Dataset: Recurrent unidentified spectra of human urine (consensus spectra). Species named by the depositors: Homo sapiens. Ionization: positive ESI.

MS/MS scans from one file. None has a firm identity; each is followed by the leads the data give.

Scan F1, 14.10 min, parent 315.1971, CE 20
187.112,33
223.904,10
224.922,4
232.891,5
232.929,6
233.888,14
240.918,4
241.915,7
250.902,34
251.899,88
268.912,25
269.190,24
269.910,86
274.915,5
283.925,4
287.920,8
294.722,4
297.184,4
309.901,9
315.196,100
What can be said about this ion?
Ion formula C20H27O3+; adduct and structure open. Some main peaks are unassigned, so the spectrum may be mixed.

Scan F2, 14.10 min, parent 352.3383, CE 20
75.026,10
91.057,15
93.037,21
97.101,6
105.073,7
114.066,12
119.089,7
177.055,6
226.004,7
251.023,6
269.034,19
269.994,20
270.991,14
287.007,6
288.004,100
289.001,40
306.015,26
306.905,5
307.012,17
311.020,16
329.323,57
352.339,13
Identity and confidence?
Fragments with one fitting formula: 114.066 C4H8N3O+, 97.101 C7H13+. No confident formula. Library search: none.

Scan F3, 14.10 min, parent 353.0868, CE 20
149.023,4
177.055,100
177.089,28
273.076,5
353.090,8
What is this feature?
Ion formula C16H17O9+; adduct and structure open. A better scan would help confirm this. Estimated probability 0.97.
Assigned peaks: m/z 149.023 C8H5O3+; m/z 177.055 C10H9O3+; m/z 273.076 C15H13O5+ loss of CH4O4; m/z 353.090 C16H17O9+ (precursor)

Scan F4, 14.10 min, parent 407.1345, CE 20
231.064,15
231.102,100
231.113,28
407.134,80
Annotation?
Ion formula probably C20H23O9+. Estimated probability 0.59.
Structure candidates for C20H22O9 [M+H]+, most likely first: O=C(O)C1OC(Oc2ccc3c4c(c(=O)oc3c2)CCCCC4)C(O)C(O)C1O: 0.37; C=C1Oc2cc(OC3OC(C(=O)O)C(O)C(O)C3O)c(O)cc2C2=C1CCCC2: 0.04; other: 0.59
Assigned peaks: m/z 231.102 C14H15O3+; m/z 407.134 C20H23O9+ (precursor)

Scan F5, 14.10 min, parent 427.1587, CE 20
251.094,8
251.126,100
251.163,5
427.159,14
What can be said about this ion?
Ion formula probably C18H28NaO10+. A better scan would help confirm this. Estimated probability 0.70.
Assigned peaks: m/z 251.126 C12H20NaO4+; m/z 427.159 C18H28NaO10+ (precursor)

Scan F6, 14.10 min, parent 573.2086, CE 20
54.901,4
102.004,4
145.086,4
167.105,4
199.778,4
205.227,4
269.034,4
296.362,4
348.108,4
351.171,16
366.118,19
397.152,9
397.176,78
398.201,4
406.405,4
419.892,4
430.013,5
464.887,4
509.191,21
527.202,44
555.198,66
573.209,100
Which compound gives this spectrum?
Ion formula probably C28H33N2O11+. Estimated probability 0.57.
Structure candidates for C28H32N2O11 [M+H]+, most likely first: O=C(CN1C(=O)C(NC(CCc2ccccc2)C(=O)O)CCc2ccccc21)OC1OC(C(=O)O)C(O)C(O)C1O: 0.29; other: 0.71
Assigned peaks: m/z 145.086 C7H13O3+; m/z 348.108 C17H18NO7+; m/z 351.171 C21H23N2O3+; m/z 397.152 C22H23NO6+•; m/z 397.176 C22H25N2O5+; m/z 509.191 C27H29N2O8+ loss of CH2O2 + H2O; m/z 527.202 C27H31N2O9+ loss of CH2O2; m/z 555.198 C28H31N2O10+ loss of H2O; m/z 573.209 C28H33N2O11+ (precursor)

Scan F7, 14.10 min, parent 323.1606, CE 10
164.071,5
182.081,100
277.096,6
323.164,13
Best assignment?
Ion formula probably C16H23N2O5+. Estimated probability 0.53.
Assigned peaks: m/z 164.071 C9H10NO2+; m/z 182.081 C9H12NO3+; m/z 323.164 C16H23N2O5+ (precursor)

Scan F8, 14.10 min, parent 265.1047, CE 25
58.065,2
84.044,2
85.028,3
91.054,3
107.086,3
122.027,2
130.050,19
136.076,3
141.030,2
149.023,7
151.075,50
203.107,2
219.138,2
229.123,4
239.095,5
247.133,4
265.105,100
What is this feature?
Fragments with one fitting formula: 136.076 C8H10NO+, 130.050 C5H8NO3+, 91.054 C7H7+. No confident formula. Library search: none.

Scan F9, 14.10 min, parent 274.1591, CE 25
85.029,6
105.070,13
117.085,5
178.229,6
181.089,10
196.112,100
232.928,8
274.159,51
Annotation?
Likely formula C20H19N ([M+H]+, ion C20H20N+). A better scan would help confirm this. Estimated probability 0.92.
Structure candidates for C20H19N [M+H]+, most likely first: N-phenyl-2-(1-phenylethyl)aniline, CC(c1ccccc1)c1ccccc1Nc1ccccc1: 0.36; CC(c1ccccc1)c1cccc(-c2ccccc2)c1N (in silico): 0.07; other: 0.57
Assigned peaks: m/z 105.070 C8H9+; m/z 196.112 C14H14N+ loss of C6H6; m/z 274.159 C20H20N+ (precursor)

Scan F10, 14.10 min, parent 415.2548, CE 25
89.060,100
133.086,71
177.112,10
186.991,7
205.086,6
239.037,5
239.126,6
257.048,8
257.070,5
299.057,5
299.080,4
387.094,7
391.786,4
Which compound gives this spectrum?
[M+H]+ of C18H38O10; best candidate, uncertain: Nonaethylene glycol, OCCOCCOCCOCCOCCOCCOCCOCCOCCO. A better scan would help confirm this. Estimated probability 0.59.
Structure candidates for C18H38O10 [M+H]+, most likely first: Nonaethylene glycol, OCCOCCOCCOCCOCCOCCOCCOCCOCCO: 0.59; other: 0.41
Assigned peaks: m/z 89.060 C4H9O2+; m/z 133.086 C6H13O3+; m/z 177.112 C8H17O4+; m/z 205.086 C12H13O3+

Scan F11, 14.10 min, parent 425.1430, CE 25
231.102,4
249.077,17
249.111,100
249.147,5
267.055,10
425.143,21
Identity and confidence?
Ion formula probably C18H26NaO10+. Estimated probability 0.86.
Assigned peaks: m/z 231.102 C14H15O3+; m/z 249.077 C13H13O5+; m/z 249.111 C12H18NaO4+; m/z 249.147 C13H22NaO3+; m/z 425.143 C18H26NaO10+ (precursor)

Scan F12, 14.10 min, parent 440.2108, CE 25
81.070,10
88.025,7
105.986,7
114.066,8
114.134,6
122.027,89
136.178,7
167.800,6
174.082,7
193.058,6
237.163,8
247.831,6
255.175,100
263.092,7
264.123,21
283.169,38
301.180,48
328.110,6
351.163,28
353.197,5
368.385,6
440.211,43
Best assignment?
Ion formula probably C22H34NO6S+. Estimated probability 0.68.
Assigned peaks: m/z 81.070 C6H9+; m/z 122.027 C3H8NO2S+; m/z 237.163 C18H21+; m/z 255.175 C18H23O+; m/z 263.092 C14H15O5+; m/z 264.123 C14H18NO4+; m/z 283.169 C19H23O2+; m/z 301.180 C19H25O3+; m/z 351.163 C19H27O4S+ loss of C3H7NO2; m/z 353.197 C19H29O6+ loss of C3H5NS; m/z 440.211 C22H34NO6S+ (precursor)

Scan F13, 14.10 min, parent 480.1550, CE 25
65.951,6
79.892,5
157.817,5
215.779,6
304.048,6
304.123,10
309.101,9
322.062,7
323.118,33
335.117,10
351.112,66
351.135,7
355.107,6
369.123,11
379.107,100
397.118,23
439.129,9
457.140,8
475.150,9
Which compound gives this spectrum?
Losses from the precursor: C5H7NO3 to 351.112. Candidate ion formulas, none certain: C19H32NO9P2+ (76% of fragment height). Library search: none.

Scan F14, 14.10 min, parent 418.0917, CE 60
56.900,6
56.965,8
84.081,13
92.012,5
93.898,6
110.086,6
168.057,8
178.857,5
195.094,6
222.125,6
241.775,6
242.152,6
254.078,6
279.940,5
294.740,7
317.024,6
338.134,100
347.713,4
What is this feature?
Losses from the precursor: SO3 to 338.134. Fragments with one fitting formula: 84.081 C5H10N+. No confident formula. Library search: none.

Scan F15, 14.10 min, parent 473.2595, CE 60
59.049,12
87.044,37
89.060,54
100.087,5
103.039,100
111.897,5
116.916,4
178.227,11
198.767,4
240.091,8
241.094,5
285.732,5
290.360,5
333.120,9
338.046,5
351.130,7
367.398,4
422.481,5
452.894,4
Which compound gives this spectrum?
Ion formula probably C20H41O12+. Estimated probability 0.90.
Assigned peaks: m/z 59.049 C3H7O+; m/z 87.044 C4H7O2+; m/z 89.060 C4H9O2+; m/z 103.039 C4H7O3+
